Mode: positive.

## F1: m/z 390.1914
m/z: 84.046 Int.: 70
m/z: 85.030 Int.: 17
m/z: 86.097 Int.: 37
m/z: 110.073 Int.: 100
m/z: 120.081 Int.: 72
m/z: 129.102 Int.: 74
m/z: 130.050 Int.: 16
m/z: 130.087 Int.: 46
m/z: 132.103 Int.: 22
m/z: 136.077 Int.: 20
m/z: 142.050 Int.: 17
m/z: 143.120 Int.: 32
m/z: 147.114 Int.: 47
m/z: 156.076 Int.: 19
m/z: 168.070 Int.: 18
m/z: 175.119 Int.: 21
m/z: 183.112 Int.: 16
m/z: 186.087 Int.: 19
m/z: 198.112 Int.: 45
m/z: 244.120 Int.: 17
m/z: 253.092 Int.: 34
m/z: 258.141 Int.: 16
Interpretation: Fragments with one fitting formula: 142.050 C6H8NO3+, 130.050 C5H8NO3+, 86.097 C5H12N+. Commonly read as 86.097 (leucine or isoleucine immonium), though other structures fit. Elutes at 167 s.

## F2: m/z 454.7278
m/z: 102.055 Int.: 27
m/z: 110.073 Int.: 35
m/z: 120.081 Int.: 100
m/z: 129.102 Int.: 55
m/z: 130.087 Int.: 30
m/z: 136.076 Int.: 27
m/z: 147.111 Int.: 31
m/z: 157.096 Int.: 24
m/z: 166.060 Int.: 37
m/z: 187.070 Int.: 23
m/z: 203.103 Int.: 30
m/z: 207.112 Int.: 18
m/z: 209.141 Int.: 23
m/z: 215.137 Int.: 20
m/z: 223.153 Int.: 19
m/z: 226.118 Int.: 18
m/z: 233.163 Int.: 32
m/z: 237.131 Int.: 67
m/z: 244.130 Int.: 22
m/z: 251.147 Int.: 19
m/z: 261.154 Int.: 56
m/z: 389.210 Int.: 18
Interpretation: Fragments with one fitting formula: 136.076 C8H10NO+, 130.087 C6H12NO2+, 102.055 C4H8NO2+. Commonly read as 136.076 (tyrosine immonium), though other structures fit. Elutes at 168 s.

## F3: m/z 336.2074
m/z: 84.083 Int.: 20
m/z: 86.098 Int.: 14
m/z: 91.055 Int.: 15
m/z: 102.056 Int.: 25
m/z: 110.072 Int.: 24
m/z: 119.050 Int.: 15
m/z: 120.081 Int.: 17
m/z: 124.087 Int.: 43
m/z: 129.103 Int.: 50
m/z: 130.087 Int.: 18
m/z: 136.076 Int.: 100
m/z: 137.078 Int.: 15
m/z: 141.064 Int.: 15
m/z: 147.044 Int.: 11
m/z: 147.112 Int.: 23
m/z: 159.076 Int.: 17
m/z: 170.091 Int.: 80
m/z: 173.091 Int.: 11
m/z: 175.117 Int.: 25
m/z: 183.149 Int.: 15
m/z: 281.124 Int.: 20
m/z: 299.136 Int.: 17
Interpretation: Fragments with one fitting formula: 147.112 C6H15N2O2+, 136.076 C8H10NO+, 130.087 C6H12NO2+, 129.103 C6H13N2O+, 102.056 C4H8NO2+, 91.055 C7H7+. Commonly read as 136.076 (tyrosine immonium), 91.055 (benzyl or tropylium), though other structures fit. Elutes at 168 s.

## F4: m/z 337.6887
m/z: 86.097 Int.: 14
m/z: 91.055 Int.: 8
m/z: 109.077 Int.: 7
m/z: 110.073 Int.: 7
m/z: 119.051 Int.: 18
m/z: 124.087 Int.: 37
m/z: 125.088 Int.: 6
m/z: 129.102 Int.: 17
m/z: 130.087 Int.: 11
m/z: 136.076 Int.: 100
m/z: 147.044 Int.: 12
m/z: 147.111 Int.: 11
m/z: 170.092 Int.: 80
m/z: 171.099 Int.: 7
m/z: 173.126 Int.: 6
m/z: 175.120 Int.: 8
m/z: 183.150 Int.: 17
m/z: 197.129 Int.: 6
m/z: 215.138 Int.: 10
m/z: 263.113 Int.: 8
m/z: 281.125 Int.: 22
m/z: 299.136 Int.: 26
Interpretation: Fragments with one fitting formula: 130.087 C6H12NO2+, 91.055 C7H7+, 86.097 C5H12N+. Elutes at 169 s.

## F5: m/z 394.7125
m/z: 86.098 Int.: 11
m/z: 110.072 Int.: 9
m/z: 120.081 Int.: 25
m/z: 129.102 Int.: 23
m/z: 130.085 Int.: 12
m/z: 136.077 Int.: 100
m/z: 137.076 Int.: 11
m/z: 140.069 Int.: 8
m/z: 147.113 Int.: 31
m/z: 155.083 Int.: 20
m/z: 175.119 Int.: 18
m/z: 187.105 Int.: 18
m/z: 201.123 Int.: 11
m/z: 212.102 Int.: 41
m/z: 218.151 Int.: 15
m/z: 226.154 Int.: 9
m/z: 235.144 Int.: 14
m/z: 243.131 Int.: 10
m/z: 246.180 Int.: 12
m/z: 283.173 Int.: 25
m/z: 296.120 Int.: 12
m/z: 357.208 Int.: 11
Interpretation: Not annotated. Elutes at 170 s.

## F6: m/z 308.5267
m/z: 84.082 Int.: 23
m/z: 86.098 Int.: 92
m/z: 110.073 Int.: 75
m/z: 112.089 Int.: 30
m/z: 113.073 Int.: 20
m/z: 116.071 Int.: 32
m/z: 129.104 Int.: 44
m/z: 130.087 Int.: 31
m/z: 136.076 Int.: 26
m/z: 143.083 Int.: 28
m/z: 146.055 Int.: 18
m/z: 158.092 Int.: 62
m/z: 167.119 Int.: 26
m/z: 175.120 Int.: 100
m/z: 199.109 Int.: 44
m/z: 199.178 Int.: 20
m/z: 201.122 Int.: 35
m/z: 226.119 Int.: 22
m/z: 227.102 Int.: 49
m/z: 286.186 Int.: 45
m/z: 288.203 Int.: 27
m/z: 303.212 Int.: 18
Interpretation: Unassigned. Elutes at 172 s.

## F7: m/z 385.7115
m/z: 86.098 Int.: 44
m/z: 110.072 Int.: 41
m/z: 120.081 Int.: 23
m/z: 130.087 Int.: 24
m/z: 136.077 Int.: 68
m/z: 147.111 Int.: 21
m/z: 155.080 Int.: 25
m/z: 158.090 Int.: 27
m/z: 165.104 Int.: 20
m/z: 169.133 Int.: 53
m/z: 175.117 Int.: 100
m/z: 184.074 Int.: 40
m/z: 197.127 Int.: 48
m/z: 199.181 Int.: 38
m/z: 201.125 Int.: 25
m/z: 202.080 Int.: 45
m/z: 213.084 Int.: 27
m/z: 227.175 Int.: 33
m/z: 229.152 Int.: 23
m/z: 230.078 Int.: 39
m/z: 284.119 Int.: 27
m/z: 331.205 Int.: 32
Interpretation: Fragments with one fitting formula: 130.087 C6H12NO2+. Elutes at 176 s.

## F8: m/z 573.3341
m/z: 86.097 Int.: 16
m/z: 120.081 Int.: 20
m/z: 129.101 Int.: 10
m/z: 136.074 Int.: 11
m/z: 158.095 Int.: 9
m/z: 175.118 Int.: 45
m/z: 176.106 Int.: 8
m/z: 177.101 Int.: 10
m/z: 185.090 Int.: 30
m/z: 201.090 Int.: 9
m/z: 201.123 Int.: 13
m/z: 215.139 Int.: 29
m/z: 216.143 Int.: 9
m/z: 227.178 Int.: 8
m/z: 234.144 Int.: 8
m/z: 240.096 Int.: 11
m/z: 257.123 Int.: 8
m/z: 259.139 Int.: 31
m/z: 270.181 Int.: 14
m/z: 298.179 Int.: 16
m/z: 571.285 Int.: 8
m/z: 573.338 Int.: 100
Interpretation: Fragments with one fitting formula: 86.097 C5H12N+. Commonly read as 86.097 (leucine or isoleucine immonium), though other structures fit. Elutes at 177 s.

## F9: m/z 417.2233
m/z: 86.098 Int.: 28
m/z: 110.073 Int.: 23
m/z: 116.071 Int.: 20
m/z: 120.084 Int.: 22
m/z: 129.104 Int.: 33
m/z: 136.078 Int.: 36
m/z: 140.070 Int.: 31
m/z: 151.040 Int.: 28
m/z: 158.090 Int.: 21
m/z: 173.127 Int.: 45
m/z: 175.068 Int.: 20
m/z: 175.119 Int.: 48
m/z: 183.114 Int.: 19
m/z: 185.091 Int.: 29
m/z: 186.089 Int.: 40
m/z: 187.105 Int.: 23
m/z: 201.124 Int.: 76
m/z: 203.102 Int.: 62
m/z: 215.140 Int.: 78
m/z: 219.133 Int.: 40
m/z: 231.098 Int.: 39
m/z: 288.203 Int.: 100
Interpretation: Tentative composition C19H33N2O8+. This spectrum alone may not be enough to confirm it. Elutes at 178 s.
Peak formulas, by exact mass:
- m/z 231.098 C9H15N2O5+
- m/z 219.133 C9H19N2O4+
- m/z 215.140 C10H19N2O3+
- m/z 203.102 C8H15N2O4+
- m/z 201.124 C9H17N2O3+
- m/z 185.091 C8H13N2O3+
- m/z 183.114 C9H15N2O2+
- m/z 173.127 C8H17N2O2+
- m/z 140.070 C7H10NO2+
- m/z 116.071 C5H10NO2+

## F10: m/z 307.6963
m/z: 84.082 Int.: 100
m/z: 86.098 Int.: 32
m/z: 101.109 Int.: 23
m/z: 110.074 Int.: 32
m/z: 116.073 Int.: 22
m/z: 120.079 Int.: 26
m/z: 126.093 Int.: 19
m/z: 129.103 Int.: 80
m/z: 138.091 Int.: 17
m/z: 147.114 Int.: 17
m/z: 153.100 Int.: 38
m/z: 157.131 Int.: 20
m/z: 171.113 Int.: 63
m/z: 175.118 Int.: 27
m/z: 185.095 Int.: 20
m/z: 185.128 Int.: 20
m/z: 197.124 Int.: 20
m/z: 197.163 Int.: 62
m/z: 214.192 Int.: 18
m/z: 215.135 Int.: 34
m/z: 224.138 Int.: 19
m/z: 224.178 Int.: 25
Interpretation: Unassigned. Elutes at 179 s.

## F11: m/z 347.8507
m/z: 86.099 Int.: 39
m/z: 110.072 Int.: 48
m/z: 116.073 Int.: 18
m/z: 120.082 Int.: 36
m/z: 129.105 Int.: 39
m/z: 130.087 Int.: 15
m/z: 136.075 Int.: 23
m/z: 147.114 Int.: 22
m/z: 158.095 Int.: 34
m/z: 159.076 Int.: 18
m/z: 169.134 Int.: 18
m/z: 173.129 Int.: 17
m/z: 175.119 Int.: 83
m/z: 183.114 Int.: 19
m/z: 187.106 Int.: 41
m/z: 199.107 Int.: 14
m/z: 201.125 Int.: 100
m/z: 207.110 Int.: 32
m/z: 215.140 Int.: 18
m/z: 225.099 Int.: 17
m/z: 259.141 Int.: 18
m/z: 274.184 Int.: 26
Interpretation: Fragments with one fitting formula: 130.087 C6H12NO2+. Elutes at 181 s.

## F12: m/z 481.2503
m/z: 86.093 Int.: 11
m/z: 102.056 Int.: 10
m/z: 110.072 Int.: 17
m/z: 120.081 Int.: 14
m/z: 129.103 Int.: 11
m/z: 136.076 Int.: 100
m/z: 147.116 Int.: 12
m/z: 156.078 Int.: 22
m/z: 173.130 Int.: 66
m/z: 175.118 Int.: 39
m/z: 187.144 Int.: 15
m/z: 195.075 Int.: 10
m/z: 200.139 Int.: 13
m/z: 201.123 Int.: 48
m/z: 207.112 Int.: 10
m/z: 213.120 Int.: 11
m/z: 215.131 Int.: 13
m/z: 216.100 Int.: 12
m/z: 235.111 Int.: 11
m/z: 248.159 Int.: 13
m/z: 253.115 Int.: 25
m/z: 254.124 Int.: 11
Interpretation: Fragments with one fitting formula: 147.116 C11H15+, 136.076 C8H10NO+, 129.103 C6H13N2O+, 102.056 C4H8NO2+. Commonly read as 136.076 (tyrosine immonium), though other structures fit. Elutes at 182 s.

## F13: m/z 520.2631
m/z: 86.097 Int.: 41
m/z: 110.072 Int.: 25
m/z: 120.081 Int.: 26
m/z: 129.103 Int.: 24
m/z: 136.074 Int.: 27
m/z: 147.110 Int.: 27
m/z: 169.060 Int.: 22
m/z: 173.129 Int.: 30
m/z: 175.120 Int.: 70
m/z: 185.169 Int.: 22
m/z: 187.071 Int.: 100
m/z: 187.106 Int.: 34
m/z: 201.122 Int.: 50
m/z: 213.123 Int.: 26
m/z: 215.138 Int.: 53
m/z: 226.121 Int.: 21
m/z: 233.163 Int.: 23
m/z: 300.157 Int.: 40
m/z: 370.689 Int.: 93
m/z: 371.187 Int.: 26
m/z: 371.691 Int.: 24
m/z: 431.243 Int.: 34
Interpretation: Fragments with one fitting formula: 129.103 C6H13N2O+, 86.097 C5H12N+. Commonly read as 86.097 (leucine or isoleucine immonium), though other structures fit. Elutes at 183 s.

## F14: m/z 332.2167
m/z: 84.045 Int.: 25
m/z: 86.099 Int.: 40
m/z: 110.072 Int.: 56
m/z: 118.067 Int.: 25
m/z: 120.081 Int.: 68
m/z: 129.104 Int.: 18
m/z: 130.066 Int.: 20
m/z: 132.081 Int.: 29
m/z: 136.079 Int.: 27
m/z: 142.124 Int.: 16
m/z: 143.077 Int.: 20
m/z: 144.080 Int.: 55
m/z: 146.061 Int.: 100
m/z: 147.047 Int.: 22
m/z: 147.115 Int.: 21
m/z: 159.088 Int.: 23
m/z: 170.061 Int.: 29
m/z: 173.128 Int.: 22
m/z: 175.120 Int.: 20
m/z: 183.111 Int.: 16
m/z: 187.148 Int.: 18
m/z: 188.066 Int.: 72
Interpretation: Fragments with one fitting formula: 132.081 C9H10N+, 84.045 C4H6NO+. Commonly read as 84.045 (glutamate or glutamine fragment), though other structures fit. Elutes at 184 s.

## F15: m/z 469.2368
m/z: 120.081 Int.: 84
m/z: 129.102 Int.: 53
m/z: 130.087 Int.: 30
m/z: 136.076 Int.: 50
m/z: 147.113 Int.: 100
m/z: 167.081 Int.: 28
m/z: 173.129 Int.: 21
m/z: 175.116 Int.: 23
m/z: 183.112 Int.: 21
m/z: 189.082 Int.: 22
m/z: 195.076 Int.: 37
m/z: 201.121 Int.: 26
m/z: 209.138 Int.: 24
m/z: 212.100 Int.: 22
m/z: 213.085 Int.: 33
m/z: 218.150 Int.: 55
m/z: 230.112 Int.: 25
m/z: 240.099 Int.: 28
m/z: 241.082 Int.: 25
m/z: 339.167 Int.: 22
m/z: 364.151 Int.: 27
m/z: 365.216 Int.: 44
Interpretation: No annotation. Elutes at 185 s.

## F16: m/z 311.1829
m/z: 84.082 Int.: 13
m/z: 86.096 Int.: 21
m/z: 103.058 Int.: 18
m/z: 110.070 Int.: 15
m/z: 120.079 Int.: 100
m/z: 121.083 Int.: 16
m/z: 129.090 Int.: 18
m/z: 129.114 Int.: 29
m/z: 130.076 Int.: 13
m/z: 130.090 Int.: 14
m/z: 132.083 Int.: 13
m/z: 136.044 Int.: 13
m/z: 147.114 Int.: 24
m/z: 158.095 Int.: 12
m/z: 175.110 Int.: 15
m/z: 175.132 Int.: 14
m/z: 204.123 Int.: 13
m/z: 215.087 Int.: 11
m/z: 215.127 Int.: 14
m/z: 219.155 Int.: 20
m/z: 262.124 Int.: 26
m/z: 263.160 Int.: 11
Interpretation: Fragments with one fitting formula: 86.096 C5H12N+. Commonly read as 86.096 (leucine or isoleucine immonium), though other structures fit. Elutes at 187 s.

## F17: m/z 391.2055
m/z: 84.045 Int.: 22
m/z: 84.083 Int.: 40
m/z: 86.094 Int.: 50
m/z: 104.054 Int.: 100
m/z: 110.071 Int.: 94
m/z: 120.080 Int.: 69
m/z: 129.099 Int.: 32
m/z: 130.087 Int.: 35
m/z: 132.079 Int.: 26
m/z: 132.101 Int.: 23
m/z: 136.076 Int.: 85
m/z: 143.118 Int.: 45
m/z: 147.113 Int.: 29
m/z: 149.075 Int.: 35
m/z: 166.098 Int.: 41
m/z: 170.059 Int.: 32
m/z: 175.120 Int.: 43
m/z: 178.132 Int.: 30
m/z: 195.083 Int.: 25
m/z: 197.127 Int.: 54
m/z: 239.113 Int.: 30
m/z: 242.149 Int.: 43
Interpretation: Fragments with one fitting formula: 143.118 C7H15N2O+, 130.087 C6H12NO2+, 84.045 C4H6NO+. Commonly read as 84.045 (glutamate or glutamine fragment), though other structures fit. Elutes at 192 s.

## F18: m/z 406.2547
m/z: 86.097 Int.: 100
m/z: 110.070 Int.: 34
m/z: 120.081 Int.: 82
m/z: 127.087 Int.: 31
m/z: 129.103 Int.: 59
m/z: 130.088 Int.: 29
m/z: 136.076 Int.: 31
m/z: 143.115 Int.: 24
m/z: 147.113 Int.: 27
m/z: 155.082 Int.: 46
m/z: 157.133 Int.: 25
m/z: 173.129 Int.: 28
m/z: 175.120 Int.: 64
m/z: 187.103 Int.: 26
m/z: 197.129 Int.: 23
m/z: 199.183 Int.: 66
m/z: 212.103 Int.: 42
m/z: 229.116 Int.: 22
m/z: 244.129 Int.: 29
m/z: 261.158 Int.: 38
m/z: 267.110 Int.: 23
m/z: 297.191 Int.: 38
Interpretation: Fragments with one fitting formula: 136.076 C8H10NO+, 129.103 C6H13N2O+, 86.097 C5H12N+. Commonly read as 136.076 (tyrosine immonium), 86.097 (leucine or isoleucine immonium), though other structures fit. Elutes at 194 s.

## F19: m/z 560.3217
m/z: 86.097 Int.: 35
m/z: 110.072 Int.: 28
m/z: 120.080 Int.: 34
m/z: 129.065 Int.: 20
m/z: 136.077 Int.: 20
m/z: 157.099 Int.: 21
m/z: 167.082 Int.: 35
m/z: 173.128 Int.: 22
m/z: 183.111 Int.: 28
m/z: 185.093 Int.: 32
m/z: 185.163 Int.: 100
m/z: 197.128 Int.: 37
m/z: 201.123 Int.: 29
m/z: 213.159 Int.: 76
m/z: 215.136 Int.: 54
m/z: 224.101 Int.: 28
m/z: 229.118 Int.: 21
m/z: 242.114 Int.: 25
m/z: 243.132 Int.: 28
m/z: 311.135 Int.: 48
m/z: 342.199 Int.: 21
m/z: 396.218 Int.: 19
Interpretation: Fragments with one fitting formula: 86.097 C5H12N+. Commonly read as 86.097 (leucine or isoleucine immonium), though other structures fit. Elutes at 194 s.

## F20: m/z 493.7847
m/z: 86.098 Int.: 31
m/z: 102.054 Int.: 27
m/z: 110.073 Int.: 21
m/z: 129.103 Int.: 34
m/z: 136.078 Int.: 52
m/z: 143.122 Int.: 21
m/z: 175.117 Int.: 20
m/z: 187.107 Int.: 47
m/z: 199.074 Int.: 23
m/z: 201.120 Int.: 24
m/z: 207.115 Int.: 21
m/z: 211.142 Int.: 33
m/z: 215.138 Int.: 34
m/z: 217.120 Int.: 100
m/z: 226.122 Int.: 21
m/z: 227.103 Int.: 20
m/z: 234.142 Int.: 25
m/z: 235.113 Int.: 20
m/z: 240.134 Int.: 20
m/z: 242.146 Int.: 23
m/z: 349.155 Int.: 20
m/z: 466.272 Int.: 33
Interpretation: Fragments with one fitting formula: 102.054 C4H8NO2+. Elutes at 195 s.

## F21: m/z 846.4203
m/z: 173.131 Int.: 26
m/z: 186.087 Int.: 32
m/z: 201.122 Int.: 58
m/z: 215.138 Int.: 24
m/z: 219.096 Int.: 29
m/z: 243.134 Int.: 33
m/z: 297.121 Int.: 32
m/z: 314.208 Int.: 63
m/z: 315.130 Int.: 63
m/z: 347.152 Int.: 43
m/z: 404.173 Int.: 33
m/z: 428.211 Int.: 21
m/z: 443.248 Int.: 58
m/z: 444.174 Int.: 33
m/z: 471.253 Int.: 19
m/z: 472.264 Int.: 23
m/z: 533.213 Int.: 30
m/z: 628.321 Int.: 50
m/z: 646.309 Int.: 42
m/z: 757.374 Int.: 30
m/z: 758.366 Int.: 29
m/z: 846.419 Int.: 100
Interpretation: Tentative composition C35H60N9O15+. This spectrum alone may not be enough to confirm it. Elutes at 197 s.
Peak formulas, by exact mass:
- m/z 846.419 C35H60N9O15+ precursor
- m/z 758.366 C31H52N9O13+ loss of C4H8O2
- m/z 757.374 C32H53N8O13+ loss of C3H7NO2
- m/z 215.138 C10H19N2O3+
- m/z 201.122 C9H17N2O3+
- m/z 186.087 C7H12N3O3+

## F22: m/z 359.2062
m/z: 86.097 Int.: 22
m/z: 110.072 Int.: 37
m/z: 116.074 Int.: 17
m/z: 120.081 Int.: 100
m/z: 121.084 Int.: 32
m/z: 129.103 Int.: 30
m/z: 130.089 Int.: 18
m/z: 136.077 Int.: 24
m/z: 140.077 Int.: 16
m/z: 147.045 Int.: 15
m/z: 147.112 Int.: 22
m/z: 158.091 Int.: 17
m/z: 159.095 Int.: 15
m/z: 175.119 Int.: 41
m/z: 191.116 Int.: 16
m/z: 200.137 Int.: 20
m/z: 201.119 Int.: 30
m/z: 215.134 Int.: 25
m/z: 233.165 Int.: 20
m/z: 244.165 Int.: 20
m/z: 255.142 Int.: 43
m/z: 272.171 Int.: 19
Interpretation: Fragments with one fitting formula: 147.112 C6H15N2O2+, 129.103 C6H13N2O+, 86.097 C5H12N+. Commonly read as 86.097 (leucine or isoleucine immonium), though other structures fit. Elutes at 197 s.

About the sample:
Species: Mus musculus
MS platform: maXis
Method: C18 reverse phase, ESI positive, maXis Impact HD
Health: healthy
Background: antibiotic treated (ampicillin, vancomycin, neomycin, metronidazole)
Material: ileum
Extract: methanol-water (7:3)
Treatment: gavage of Glycocholic acid
Data set: Antibiotic Mice All Tissue
Repository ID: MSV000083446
